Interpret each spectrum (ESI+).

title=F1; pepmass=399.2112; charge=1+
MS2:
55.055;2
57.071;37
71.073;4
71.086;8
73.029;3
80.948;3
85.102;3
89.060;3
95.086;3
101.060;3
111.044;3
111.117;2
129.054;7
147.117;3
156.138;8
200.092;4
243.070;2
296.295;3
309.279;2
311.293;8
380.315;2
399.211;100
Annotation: Small ions: 156.138 C9H18NO+, 147.117 C11H15+, 129.054 C6H9O3+, 111.117 C8H15+, 111.044 C6H7O2+, 101.060 C5H9O2+, 95.086 C7H11+, 89.060 C4H9O2+, 85.102 C6H13+, 73.029 C3H5O2+, 71.086 C5H11+, 57.071 C4H9+, 55.055 C4H7+. tR 8.3 min.

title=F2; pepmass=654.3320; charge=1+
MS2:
57.071;18 = C4H9+
80.948;2
83.050;8 = C5H7O+
147.117;19 = C11H15+
239.046;10 = C4H17O7P2+
283.262;2
295.109;3
337.023;55 = C11H15O8P2+
337.063;3
393.086;34 = C15H23O8P2+
413.053;3
469.118;17 = C21H27O8P2+
525.179;53
526.183;6
581.242;100 = C29H43O8P2+ loss of C4H11N
582.246;16
637.305;63 = C33H51O8P2+ loss of NH3
638.304;12 = C32H50NO8P2+ loss of CH4
Annotation: [M+NH4]+ of C33H50O8P2; best candidate, uncertain: CC(C)(C)c1ccc(OP2(=O)OCC3(CO2)COP(=O)(Oc2ccc(C(C)(C)C)cc2C(C)(C)C)OC3)c(C(C)(C)C)c1. tR 8.2 min.
Possible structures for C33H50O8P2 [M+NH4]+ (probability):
  0.65 CC(C)(C)c1ccc(OP2(=O)OCC3(CO2)COP(=O)(Oc2ccc(C(C)(C)C)cc2C(C)(C)C)OC3)c(C(C)(C)C)c1
  0.35 something else

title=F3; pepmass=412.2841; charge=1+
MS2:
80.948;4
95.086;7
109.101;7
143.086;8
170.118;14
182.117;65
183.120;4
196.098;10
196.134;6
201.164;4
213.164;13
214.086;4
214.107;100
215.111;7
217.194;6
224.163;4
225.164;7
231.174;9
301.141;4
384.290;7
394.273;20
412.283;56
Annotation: Small ions: 170.118 C9H16NO2+, 143.086 C11H11+, 109.101 C8H13+, 95.086 C7H11+. tR 8.3 min.

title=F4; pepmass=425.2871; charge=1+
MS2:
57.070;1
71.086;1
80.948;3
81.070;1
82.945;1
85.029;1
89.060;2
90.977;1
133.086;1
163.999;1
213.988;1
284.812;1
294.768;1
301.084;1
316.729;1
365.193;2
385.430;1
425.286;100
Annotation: The ion is C22H42NaO6+. This ion alone may not settle the call. tR 8.1 min.

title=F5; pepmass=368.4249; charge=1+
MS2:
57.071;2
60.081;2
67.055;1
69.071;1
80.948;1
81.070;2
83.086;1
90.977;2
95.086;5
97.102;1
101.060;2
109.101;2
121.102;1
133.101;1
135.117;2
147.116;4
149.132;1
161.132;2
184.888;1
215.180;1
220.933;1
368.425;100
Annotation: Tentative composition C25H54N+. A better scan would help confirm this. tR 8.1 min.

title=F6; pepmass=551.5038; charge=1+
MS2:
57.071;74 = C4H9+
67.055;12 = C5H7+
69.070;25 = C5H9+
71.086;65 = C5H11+
80.948;9
81.070;48 = C6H9+
83.086;27 = C6H11+
85.102;44 = C6H13+
90.977;6
95.086;50 = C7H11+
97.101;9 = C7H13+
109.101;32 = C8H13+
123.117;11 = C9H15+
137.132;9
181.951;6
184.888;9
298.346;28
378.116;6
382.748;6
506.284;6
549.234;6
551.505;100 = precursor
Annotation: Tentative composition C35H67O4+. tR 8.4 min.

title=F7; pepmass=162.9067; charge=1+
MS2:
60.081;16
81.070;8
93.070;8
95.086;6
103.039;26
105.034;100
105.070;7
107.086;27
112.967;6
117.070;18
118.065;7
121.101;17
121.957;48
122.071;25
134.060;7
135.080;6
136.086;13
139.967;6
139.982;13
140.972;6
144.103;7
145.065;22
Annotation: No confident match or formula. tR 8.4 min.

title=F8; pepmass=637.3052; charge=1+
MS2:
57.071;29 = C4H9+
83.050;19 = C5H7O+
91.055;3
141.070;4
147.117;23 = C11H15+
159.080;3
161.132;3
163.015;3
175.015;3
227.046;3
239.047;12 = C11H12O4P+
295.109;3
337.023;73 = C11H15O8P2+
338.026;4
393.086;39 = C15H23O8P2+
413.055;4 = C17H19O8P2+
469.117;19 = C21H27O8P2+
525.180;58 = C25H35O8P2+
526.184;7
581.242;100 = C29H43O8P2+ loss of C4H8
582.246;17
637.305;26 = precursor
Annotation: Tentative composition C33H51O8P2+. tR 8.2 min.
Possible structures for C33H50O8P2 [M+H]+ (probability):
  0.47 CC(C)(C)c1ccc(OP2(=O)OCC3(CO2)COP(=O)(Oc2ccc(C(C)(C)C)cc2C(C)(C)C)OC3)c(C(C)(C)C)c1
  0.53 something else

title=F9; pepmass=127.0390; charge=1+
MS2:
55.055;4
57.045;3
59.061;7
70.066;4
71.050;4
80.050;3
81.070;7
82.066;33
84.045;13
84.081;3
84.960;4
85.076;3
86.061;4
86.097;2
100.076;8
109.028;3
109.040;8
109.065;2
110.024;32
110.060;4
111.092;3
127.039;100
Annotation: Small ions: 109.028 C6H5O2+, 71.050 C4H7O+, 57.045 C2H5N2+. tR 8.3 min.

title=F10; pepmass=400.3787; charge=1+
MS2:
57.071;10 = C4H9+
71.086;8 = C5H11+
73.029;14 = C3H5O2+
80.948;4
81.070;4
83.086;3
89.060;6
95.086;4 = C7H11+
109.101;4
110.897;3
111.044;3
129.054;3
130.005;3
184.889;4
231.878;3
283.263;3
305.667;3
311.294;100 = C20H39O2+ loss of C4H11NO
312.299;10
372.209;3
383.329;3
400.377;44 = precursor
Annotation: Ion C24H50NO3+, likely [M]+ of C24H50NO3; structure open. tR 8.2 min.
Possible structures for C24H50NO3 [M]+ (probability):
  0.49 2-hydroxyethyl-dimethyl-(2-octadecanoyloxyethyl)azanium, CCCCCCCCCCCCCCCCCC(=O)OCC[N+](C)(C)CCO
  0.51 something else

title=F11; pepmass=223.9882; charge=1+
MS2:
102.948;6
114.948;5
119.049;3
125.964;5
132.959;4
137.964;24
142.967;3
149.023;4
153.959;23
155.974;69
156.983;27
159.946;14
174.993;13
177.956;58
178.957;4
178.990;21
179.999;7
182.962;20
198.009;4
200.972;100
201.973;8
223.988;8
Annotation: Reads as inorganic or metal-containing ion. tR 8.2 min.

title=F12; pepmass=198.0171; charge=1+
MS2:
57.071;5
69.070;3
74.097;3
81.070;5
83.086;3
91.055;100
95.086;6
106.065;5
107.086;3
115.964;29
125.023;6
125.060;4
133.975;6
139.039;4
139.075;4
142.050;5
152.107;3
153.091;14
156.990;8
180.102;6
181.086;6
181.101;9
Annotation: Small ions: 125.023 C6H5O3+. tR 8.3 min.

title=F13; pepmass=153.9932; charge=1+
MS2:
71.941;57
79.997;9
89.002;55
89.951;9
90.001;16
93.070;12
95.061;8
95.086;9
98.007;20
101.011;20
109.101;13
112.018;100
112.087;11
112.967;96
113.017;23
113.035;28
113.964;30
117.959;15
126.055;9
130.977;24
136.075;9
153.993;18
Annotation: Unassigned. tR 8.3 min.

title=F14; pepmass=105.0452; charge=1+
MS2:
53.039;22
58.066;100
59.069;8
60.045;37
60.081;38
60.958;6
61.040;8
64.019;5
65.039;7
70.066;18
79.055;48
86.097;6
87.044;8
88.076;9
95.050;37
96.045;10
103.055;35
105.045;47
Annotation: Small ions: 64.019 C4H2N+. tR 8.1 min.

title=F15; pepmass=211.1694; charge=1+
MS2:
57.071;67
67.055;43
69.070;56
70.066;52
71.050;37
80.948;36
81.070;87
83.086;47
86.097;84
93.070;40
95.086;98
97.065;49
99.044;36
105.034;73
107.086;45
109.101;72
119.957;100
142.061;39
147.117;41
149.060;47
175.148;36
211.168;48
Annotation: Neutral losses: 2 H2O to 175.148. Small ions: 109.101 C8H13+, 107.086 C8H11+, 99.044 C5H7O2+, 97.065 C6H9O+, 95.086 C7H11+, 93.070 C7H9+, 83.086 C6H11+, 81.070 C6H9+, 71.050 C4H7O+, 69.070 C5H9+, 67.055 C5H7+. tR 8.3 min.

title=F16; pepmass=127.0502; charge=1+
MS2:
55.055;4 = C4H7+ loss of CN2O2
56.050;3 = C3H6N+ loss of C2HNO2
57.045;4 = C2H5N2+ loss of C3H2O2
59.061;7
69.034;2 = C4H5O+ loss of CH2N2O
69.905;3
70.066;4
71.050;4 = C4H7O+ loss of CN2O
80.050;3
81.070;5
82.066;30
84.045;11 = C4H6NO+ loss of HNCO
85.076;3
86.060;4
86.097;3
100.076;5
109.029;2
109.040;7 = C5H5N2O+ loss of H2O
109.065;3
110.024;28 = C5H4NO2+ loss of NH3
110.060;4
127.050;100 = precursor
Annotation: Ion C5H7N2O2+, likely [M+H]+ of C5H6N2O2; structure open. tR 8.3 min.
Possible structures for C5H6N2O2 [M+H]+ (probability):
  0.25 Thymine, Cc1cnc(O)nc1O
  0.09 6-methyl-1H-pyrimidine-2,4-dione, Cc1cc(=O)[nH]c(=O)[nH]1
  0.66 something else

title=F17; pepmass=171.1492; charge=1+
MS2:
55.055;3 = C4H7+
69.070;2
72.045;41 = C3H6NO+ loss of C6H13N
83.086;11 = C6H11+ loss of C3H8N2O
89.071;70 = C3H9N2O+ loss of C6H10
90.075;2
92.050;2
126.091;2
153.091;1
171.149;100 = precursor
Annotation: [M+H]+ of C9H18N2O; a weak lead is 3-Cyclohexyl-1,1-dimethylurea, CN(C)C(=O)NC1CCCCC1 or something close to it. tR 8.4 min.
Possible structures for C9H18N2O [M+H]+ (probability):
  0.44 3-Cyclohexyl-1,1-dimethylurea, CN(C)C(=O)NC1CCCCC1
  0.56 something else

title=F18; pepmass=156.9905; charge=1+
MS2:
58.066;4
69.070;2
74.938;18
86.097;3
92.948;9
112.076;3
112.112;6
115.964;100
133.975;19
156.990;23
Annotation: Reads as inorganic or metal-containing ion. tR 8.3 min.

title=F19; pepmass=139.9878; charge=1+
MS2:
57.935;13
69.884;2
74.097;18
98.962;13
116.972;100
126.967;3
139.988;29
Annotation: Reads as inorganic or metal-containing ion. tR 8.5 min.

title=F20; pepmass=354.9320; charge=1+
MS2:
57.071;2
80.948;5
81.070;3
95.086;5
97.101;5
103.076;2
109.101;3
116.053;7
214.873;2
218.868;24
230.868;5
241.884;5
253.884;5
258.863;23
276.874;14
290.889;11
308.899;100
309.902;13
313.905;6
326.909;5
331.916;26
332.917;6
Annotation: Reads as inorganic or metal-containing ion. tR 8.2 min.

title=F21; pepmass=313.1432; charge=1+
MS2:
57.071;7 = C4H9+
71.086;4
73.029;6 = C3H5O2+
81.070;2
91.055;100 = C7H7+
95.086;4 = C7H11+
149.023;42 = C8H5O3+
230.139;6
Annotation: [M+H]+ of C19H20O4; a weak lead is Benzyl butyl phthalate, CCCCOC(=O)c1ccccc1C(=O)OCc1ccccc1 or something close to it. Likely class: Benzene and substituted derivatives. tR 8.2 min.
Possible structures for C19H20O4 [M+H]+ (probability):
  0.68 Benzyl butyl phthalate, CCCCOC(=O)c1ccccc1C(=O)OCc1ccccc1
  0.32 something else

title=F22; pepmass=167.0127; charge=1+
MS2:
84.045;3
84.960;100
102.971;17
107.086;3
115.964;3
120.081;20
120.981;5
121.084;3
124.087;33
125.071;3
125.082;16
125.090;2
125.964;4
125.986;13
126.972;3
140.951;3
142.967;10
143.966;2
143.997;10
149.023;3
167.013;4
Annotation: Probably not a sample metabolite as such: calcium adduct ion, CaC5H7N2O2+. A better scan would help confirm this. tR 8.3 min.

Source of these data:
Instrument: Q Exactive
Preparation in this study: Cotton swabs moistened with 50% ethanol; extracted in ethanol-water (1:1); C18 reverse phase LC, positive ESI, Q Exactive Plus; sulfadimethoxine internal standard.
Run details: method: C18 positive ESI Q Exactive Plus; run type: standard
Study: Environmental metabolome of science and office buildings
